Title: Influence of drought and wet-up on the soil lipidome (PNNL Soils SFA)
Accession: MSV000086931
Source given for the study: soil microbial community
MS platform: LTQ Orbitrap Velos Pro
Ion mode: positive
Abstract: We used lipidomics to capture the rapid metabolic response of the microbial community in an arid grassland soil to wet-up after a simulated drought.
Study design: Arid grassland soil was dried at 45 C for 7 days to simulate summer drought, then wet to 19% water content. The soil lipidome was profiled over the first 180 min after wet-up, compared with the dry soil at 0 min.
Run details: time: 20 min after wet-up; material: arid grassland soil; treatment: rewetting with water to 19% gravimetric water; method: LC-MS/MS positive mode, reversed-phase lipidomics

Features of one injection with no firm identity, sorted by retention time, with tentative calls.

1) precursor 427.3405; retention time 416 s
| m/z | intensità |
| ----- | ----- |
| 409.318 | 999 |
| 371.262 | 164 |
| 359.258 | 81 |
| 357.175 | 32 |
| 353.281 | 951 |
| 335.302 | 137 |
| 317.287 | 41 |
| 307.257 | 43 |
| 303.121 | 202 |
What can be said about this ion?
Tentative composition C25H47O5+. A better scan would help confirm this. Much of the strong signal is not assigned to this ion.

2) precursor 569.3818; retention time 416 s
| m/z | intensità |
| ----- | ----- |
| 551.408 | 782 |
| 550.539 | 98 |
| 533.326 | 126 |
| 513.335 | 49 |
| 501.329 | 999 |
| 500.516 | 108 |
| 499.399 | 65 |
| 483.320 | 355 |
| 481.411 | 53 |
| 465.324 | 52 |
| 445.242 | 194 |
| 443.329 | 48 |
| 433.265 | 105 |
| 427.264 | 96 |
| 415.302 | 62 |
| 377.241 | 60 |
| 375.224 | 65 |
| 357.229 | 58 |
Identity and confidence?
The ion is C35H53O6+. A better scan would help confirm this. Much of the strong signal is not assigned to this ion.

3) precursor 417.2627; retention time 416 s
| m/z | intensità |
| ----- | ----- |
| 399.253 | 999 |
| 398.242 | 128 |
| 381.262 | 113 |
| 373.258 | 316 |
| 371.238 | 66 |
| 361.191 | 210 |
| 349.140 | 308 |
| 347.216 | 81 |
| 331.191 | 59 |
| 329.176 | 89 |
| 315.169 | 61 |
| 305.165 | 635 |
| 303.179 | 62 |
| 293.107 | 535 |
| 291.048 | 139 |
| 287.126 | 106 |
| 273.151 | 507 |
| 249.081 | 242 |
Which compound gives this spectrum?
Tentative composition C25H37O5+. Much of the strong signal is not assigned to this ion.

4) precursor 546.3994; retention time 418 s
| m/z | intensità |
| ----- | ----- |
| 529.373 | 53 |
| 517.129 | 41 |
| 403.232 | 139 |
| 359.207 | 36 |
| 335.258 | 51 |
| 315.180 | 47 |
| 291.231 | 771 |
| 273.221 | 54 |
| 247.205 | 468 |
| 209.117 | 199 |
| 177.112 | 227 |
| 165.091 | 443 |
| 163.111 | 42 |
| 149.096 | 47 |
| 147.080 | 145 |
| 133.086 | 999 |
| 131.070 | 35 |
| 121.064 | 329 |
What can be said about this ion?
[M+NH4]+ of C29H52O8; a weak lead is CCCCCCCCCc1ccc(OCCOCCOCCOCCOCCOCCOCCO)cc1 or something close to it. (p = 0.51).
Peak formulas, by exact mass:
529.373: C29H53O8+ (NH3 lost)
403.232: C20H35O8+ (C9H21N lost)
315.180: C16H27O6+
291.231: C19H31O2+
273.221: C19H29O+
247.205: C17H27O+
209.117: C12H17O3+
165.091: C10H13O2+
163.111: C11H15O+
149.096: C10H13O+
147.080: C10H11O+
121.064: C8H9O+
Structure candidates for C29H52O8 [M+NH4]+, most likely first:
CCCCCCCCCc1ccc(OCCOCCOCCOCCOCCOCCOCCO)cc1: 0.21
CCCCCCC(C)(C)c1ccc(OCCOCCOCCOCCOCCOCCOCCO)cc1: 0.17
something else: 0.62

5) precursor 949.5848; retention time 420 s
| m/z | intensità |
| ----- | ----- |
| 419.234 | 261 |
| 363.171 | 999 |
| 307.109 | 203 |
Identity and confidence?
Tentative composition C56H87O8P2+. (p = 0.68).
Peak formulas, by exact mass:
419.234: C24H36O4P+
363.171: C20H28O4P+
307.109: C16H20O4P+
Structure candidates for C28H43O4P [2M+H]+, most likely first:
bis(2,4-ditert-butylphenyl) hydrogen phosphate, CC(C)(C)c1ccc(OP(=O)(O)Oc2ccc(C(C)(C)C)cc2C(C)(C)C)c(C(C)(C)C)c1: 0.30
something else: 0.70

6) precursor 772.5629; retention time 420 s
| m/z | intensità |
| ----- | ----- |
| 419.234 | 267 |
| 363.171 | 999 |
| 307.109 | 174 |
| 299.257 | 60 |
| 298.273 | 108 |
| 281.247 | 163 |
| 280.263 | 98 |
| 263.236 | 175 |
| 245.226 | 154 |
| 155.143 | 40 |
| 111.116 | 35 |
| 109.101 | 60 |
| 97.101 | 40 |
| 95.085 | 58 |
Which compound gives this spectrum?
Low-mass fragments fit 109.101 C8H13+, 95.085 C7H11+.

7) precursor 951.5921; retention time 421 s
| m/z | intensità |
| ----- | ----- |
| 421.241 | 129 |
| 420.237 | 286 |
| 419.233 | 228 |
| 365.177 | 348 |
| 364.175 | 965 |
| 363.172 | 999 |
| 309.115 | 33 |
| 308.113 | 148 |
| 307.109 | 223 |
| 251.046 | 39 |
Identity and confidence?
Tentative composition C56H87O8P2+. The selected precursor is its M+2 isotope peak. (p = 0.58)

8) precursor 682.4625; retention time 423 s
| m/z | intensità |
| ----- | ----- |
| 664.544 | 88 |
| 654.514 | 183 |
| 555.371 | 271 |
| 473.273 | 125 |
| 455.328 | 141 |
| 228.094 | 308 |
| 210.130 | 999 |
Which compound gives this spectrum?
The ion is C36H64N3O9+. A better scan would help confirm this.

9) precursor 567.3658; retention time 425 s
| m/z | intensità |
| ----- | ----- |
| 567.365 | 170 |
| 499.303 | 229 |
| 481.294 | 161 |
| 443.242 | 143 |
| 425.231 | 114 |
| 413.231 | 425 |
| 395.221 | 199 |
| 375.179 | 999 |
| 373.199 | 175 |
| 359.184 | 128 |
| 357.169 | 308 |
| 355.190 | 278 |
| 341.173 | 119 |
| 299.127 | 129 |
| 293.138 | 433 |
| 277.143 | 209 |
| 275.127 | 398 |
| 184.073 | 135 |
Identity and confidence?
Likely formula C35H50O6 ([M+H]+, ion C35H51O6+). (p = 0.85).
Peak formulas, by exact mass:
567.365: precursor
499.303: C30H43O6+ (C5H8 lost)
481.294: C30H41O5+ (C5H10O lost)
443.242: C26H35O6+ (C9H16 lost)
425.231: C26H33O5+ (C9H18O lost)
413.231: C25H33O5+ (C10H18O lost)
395.221: C25H31O4+ (C10H20O2 lost)
375.179: C21H27O6+ (C14H24 lost)
373.199: C22H29O5+ (C13H22O lost)
359.184: C21H27O5+
357.169: C21H25O5+
355.190: C22H27O4+
341.173: C21H25O4+
299.127: C18H19O4+
293.138: C16H21O5+
277.143: C16H21O4+
275.127: C16H19O4+
184.073: C9H12O4+•

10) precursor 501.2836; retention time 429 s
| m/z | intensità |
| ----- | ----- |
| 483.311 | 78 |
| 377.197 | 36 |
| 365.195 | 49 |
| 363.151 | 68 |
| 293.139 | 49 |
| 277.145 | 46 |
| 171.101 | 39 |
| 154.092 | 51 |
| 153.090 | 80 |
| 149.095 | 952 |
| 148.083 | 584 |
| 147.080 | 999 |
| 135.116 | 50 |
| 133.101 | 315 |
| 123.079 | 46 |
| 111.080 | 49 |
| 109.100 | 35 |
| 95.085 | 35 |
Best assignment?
Likely formula C29H40O7 ([M+H]+, ion C29H41O7+). (p = 0.74).
Peak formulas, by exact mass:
365.195: C20H29O6+ (C9H12O lost)
293.139: C16H21O5+
153.090: C9H13O2+
149.095: C10H13O+
147.080: C10H11O+
135.116: C10H15+
133.101: C10H13+
123.079: C8H11O+
111.080: C7H11O+

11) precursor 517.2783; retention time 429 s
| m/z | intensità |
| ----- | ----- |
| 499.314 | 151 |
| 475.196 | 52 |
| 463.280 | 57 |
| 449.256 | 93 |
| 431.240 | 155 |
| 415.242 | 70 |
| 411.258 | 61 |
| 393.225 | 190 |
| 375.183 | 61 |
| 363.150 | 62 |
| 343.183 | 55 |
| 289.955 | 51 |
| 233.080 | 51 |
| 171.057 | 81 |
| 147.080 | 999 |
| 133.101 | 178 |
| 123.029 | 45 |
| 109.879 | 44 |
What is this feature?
Tentative composition C29H41O8+. (p = 0.67).
Peak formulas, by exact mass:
393.225: C22H33O6+ (C7H8O2 lost)
233.080: C13H13O4+
147.080: C10H11O+
133.101: C10H13+
123.029: C3H7O5+

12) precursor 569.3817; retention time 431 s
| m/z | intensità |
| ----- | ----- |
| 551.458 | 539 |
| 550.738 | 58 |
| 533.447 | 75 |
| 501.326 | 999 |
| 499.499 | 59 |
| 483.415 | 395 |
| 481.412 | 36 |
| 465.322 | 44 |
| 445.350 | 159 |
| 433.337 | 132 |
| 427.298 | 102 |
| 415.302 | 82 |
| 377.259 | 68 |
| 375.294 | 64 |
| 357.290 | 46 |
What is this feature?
The ion is C35H53O6+. A better scan would help confirm this. Much of the strong signal is not assigned to this ion.

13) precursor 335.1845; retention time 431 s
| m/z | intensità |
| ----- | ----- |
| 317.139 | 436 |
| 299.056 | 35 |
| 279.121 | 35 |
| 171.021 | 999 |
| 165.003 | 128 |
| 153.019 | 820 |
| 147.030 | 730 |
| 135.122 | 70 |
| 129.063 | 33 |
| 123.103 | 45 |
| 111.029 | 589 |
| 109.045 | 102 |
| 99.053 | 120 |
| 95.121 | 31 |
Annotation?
The ion is C19H27O5+. This ion alone may not settle the call.

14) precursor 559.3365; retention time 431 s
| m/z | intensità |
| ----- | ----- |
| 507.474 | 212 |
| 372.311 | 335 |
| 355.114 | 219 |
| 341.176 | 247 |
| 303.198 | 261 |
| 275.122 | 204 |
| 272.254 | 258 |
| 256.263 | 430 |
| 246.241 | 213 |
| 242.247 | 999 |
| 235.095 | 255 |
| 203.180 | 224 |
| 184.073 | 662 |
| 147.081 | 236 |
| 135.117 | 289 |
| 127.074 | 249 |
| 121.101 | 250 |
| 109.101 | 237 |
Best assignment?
Low-mass fragments fit 121.101 C9H13+, 109.101 C8H13+.

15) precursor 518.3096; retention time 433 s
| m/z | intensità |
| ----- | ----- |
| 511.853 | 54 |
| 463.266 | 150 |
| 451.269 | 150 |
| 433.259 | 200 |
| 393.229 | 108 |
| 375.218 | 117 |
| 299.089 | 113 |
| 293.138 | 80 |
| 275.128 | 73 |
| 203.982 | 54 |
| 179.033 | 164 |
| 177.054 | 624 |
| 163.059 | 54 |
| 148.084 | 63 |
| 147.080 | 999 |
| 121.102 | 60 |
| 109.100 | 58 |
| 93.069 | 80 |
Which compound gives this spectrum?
Tentative composition C29H44NO7+. This ion alone may not settle the call. (p = 0.58).
Peak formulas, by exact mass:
463.266: C26H39O7+ (C3H5N lost)
451.269: C25H39O7+ (C4H5N lost)
433.259: C25H37O6+ (C4H7NO lost)
293.138: C16H21O5+
179.033: C9H7O4+
177.054: C10H9O3+
163.059: C6H11O5+
147.080: C10H11O+
121.102: C9H13+
109.100: C8H13+
93.069: C7H9+

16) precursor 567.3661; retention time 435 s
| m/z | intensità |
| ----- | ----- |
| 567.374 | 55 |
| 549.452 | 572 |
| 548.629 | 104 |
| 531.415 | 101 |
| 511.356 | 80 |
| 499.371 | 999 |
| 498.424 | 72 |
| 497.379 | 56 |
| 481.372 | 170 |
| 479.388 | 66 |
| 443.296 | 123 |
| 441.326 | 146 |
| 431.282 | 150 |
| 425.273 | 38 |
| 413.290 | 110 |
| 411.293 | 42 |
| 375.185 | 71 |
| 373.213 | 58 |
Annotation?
The ion is C35H51O6+. A better scan would help confirm this. Much of the strong signal is not assigned to this ion.

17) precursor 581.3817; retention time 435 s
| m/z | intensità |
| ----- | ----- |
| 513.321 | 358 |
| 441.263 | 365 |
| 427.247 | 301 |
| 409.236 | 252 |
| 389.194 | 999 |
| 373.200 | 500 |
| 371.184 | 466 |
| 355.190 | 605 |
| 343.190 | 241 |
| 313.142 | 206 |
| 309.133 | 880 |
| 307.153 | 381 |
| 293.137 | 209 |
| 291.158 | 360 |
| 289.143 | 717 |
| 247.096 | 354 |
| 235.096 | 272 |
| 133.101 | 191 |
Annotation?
Tentative composition C36H53O6+. (p = 0.58).
Peak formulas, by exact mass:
513.321: C31H45O6+ (C5H8 lost)
441.263: C27H37O5+ (C9H16O lost)
427.247: C26H35O5+ (C10H18O lost)
409.236: C26H33O4+ (C10H20O2 lost)
389.194: C22H29O6+ (C14H24 lost)
373.200: C22H29O5+
371.184: C22H27O5+
355.190: C22H27O4+
343.190: C21H27O4+
313.142: C19H21O4+
309.133: C16H21O6+
307.153: C17H23O5+
293.137: C16H21O5+
291.158: C17H23O4+
289.143: C17H21O4+
247.096: C14H15O4+
235.096: C13H15O4+
133.101: C10H13+

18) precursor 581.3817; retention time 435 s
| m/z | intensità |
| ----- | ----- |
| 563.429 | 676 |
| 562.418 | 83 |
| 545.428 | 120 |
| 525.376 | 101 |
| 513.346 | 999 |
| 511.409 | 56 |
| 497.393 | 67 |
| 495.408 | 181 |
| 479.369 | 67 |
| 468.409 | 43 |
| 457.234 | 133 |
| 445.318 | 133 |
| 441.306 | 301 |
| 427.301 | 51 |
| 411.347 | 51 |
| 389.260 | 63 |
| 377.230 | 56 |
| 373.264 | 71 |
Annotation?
Tentative composition C36H53O6+. A better scan would help confirm this. Much of the strong signal is not assigned to this ion.

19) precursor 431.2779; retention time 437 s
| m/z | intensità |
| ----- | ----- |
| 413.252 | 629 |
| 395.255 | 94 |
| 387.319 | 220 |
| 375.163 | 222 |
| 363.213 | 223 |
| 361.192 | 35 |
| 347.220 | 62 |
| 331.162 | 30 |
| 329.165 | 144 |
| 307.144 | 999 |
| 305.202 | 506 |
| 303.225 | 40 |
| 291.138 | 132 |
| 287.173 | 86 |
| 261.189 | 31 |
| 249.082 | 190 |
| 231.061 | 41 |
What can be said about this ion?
The ion is C26H39O5+. A better scan would help confirm this. Much of the strong signal is not assigned to this ion.

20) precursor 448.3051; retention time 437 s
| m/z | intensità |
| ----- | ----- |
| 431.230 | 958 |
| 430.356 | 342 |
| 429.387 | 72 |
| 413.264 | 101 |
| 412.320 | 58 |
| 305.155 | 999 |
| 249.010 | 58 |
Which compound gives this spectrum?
Tentative composition C26H42NO5+. This ion alone may not settle the call. Much of the strong signal is not assigned to this ion.

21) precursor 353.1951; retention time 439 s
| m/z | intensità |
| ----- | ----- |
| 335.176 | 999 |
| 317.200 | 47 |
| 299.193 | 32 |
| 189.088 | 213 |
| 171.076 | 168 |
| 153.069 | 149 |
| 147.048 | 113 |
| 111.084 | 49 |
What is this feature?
The ion is C19H29O6+. A better scan would help confirm this. Much of the strong signal is not assigned to this ion.

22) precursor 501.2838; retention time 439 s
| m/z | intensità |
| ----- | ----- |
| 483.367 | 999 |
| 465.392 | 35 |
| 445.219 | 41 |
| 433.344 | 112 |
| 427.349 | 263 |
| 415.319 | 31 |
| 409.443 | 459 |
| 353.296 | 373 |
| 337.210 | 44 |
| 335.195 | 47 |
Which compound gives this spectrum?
Tentative composition C29H41O7+. A better scan would help confirm this. Much of the strong signal is not assigned to this ion.

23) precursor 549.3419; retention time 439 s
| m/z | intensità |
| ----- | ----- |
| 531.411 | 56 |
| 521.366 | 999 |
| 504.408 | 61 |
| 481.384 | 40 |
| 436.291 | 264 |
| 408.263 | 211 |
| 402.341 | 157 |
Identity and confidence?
The ion is C32H45N4O4+. A better scan would help confirm this. Much of the strong signal is not assigned to this ion.

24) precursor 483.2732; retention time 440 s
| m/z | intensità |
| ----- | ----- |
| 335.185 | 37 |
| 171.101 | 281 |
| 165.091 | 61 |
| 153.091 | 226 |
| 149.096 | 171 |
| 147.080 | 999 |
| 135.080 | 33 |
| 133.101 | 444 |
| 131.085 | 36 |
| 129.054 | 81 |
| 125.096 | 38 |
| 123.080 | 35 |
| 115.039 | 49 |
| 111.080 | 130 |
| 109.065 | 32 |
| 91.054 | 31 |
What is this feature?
Tentative composition C29H39O6+. (p = 0.56).
Peak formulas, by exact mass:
171.101: C9H15O3+
165.091: C10H13O2+
153.091: C9H13O2+
149.096: C10H13O+
147.080: C10H11O+
133.101: C10H13+
129.054: C6H9O3+
115.039: C5H7O3+
111.080: C7H11O+
Structure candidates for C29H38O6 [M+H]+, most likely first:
C=CCC1OC(c2ccc(CCC)cc2)OC2C(C(O)CO)OC(c3ccc(CCC)cc3)OC12: 0.11
something else: 0.89

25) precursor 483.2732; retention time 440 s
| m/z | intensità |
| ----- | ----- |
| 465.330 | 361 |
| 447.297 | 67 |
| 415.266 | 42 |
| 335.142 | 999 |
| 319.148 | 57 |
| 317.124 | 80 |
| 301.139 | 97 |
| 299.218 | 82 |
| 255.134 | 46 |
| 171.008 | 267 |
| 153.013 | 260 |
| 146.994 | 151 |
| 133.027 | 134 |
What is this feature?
Tentative composition C29H39O6+. This ion alone may not settle the call. Much of the strong signal is not assigned to this ion.
